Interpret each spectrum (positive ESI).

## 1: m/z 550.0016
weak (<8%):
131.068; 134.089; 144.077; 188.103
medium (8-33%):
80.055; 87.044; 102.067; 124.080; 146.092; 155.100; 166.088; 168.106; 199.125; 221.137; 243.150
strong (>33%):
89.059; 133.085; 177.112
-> Small ions: 89.059 C4H9O2+, 87.044 C4H7O2+. Retention 3.9 min.

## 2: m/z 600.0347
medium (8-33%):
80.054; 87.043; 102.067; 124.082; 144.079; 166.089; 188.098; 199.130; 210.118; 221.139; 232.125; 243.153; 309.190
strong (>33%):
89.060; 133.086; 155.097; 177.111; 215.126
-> Small ions: 133.086 C6H13O3+, 89.060 C4H9O2+, 87.043 C4H7O2+. Retention 4.0 min.

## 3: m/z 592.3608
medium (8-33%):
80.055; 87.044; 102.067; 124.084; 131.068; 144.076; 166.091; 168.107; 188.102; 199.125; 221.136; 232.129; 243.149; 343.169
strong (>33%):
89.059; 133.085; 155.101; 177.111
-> Small ions: 144.076 C5H10N3O2+, 89.059 C4H9O2+, 87.044 C4H7O2+. Retention 4.0 min.

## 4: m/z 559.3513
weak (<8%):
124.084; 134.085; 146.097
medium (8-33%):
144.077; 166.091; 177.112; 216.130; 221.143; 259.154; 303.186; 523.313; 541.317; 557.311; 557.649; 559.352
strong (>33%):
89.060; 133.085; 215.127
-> Small ions: 146.097 C10H12N+, 89.060 C4H9O2+. Retention 3.9 min.

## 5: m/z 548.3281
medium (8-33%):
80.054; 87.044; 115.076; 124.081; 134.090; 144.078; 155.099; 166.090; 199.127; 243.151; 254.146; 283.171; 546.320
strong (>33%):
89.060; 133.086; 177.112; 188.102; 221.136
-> Tentatively O=C(O)CCOCCOCCOCCOCCOCCOCCOCCOCCOCCOCCO (C23H46O13, [M+NH4]+). A better scan would help confirm this. Retention 3.9 min.
Annotated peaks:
  87.044: C4H7O2+
  89.060: C4H9O2+
  115.076: C6H11O2+
  133.086: C6H13O3+
Chance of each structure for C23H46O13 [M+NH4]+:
  0.61 O=C(O)CCOCCOCCOCCOCCOCCOCCOCCOCCOCCOCCO
  0.39 none of these

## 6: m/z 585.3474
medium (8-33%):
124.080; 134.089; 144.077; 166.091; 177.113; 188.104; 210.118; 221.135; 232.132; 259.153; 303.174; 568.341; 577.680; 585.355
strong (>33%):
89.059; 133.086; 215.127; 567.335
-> C27H53O13+; most likely C27H52O13 as [M+H]+. No structure assigned. Retention 4.0 min.
Annotated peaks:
  89.059: C4H9O2+
  133.086: C6H13O3+
  215.127: C11H19O4+
  259.153: C13H23O5+
  303.174: C22H23O+
  567.335: C27H51O12+ (loss of H2O)
Chance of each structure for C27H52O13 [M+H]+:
  0.10 O=C(O)CCCCCCCC(=O)OCCOCCOCCOCCOCCOCCOCCOCCOCCO (in silico)
  0.06 C#CCOCCOCCOCCOCCOCCOCCOCCOCCOCCOCCOCCOCCO
  0.84 none of these

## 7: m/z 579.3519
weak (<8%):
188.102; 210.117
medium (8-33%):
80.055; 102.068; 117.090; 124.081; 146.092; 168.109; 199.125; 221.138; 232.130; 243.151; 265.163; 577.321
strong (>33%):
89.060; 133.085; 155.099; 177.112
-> Tentative composition C32H51O9+. A better scan would help confirm this. Retention 4.0 min.
Annotated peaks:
  117.090: C6H13O2+
  265.163: C12H25O6+

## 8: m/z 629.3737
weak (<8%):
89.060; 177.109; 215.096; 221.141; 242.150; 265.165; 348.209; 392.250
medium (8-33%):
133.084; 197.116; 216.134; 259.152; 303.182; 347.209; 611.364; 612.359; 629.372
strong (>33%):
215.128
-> Tentative composition C29H57O14+. A better scan would help confirm this. Retention 4.0 min.
Annotated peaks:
  197.116: C11H17O3+
  215.128: C11H19O4+
  265.165: C12H25O6+
  611.364: C29H55O13+ (loss of H2O)
  629.372: C29H57O14+ (precursor)
Chance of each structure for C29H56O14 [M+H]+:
  0.31 C#CCOCCOCCOCCOCCOCCOCCOCCOCCOCCOCCOCCOCCOCCO
  0.69 none of these

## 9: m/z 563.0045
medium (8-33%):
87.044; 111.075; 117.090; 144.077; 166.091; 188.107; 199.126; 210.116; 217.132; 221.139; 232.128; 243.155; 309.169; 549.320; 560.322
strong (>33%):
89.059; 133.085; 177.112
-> Small ions: 89.059 C4H9O2+, 87.044 C4H7O2+. Retention 3.9 min.

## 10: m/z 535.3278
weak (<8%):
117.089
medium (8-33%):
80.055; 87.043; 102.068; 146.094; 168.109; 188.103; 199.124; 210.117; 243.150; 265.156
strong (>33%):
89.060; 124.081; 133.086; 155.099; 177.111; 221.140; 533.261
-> Tentative composition C30H47O8+. A better scan would help confirm this. Retention 3.9 min.

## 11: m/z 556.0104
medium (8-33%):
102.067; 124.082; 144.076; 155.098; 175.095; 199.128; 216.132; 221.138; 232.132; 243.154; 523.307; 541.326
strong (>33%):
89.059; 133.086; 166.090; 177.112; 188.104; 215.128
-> Small ions: 144.076 C5H10N3O2+, 89.059 C4H9O2+. Retention 3.9 min.

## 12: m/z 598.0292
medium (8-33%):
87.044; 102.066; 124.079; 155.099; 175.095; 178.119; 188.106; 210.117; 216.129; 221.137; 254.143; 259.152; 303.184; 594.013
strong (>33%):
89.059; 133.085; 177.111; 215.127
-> Small ions: 89.059 C4H9O2+, 87.044 C4H7O2+. Retention 4.0 min.

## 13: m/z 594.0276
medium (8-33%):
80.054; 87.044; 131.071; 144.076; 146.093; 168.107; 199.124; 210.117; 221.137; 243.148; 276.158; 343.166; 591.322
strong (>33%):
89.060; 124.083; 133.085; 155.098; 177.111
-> Small ions: 131.071 C6H11O3+, 89.060 C4H9O2+, 87.044 C4H7O2+. Retention 4.0 min.

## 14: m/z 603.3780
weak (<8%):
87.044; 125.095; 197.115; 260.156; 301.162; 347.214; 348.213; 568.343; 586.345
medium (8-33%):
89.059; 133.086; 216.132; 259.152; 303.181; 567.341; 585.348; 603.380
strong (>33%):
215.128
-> Small ions: 133.086 C6H13O3+, 89.059 C4H9O2+. Retention 3.9 min.

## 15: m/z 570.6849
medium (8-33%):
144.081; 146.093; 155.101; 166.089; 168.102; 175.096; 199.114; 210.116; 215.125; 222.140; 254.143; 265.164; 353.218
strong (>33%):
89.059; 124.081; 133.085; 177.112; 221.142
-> Small ions: 144.081 C10H10N+, 89.059 C4H9O2+. Retention 4.0 min.

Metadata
Organism: Homo sapiens
Mass spectrometer: maXis
Study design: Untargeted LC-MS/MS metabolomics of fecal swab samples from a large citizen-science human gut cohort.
Clinical group: healthy
Material: feces
Extract: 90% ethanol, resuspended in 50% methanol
Dataset: AmericanGut3K dataset
Repository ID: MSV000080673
